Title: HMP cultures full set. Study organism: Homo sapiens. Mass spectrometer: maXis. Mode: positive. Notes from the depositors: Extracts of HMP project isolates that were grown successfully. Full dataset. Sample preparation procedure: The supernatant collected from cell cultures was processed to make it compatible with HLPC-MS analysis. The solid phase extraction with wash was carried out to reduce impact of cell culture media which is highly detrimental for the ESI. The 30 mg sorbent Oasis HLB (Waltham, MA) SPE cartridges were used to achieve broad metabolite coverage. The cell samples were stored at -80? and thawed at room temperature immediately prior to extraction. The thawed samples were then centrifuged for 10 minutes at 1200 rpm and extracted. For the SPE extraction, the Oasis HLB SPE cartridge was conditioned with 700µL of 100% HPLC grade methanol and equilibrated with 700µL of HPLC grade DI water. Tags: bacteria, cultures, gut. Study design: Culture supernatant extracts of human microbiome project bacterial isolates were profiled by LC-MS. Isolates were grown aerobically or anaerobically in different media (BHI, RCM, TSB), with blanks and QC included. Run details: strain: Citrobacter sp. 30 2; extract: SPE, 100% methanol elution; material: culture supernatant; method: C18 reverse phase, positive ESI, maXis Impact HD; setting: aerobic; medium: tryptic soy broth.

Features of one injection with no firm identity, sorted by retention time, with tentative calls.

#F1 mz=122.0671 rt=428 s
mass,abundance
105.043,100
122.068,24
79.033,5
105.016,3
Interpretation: Ion formula probably CH8N5O2+.

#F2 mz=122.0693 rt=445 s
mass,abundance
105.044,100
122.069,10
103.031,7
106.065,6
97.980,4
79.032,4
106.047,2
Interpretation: By mass alone: 105.044 C6H5N2+.

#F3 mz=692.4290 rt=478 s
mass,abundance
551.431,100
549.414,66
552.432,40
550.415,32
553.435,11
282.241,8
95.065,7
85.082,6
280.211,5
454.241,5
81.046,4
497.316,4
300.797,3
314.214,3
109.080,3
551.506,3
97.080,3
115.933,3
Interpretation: Ranked ion formulas (unconfirmed): C38H63NO8P+ 0.20.
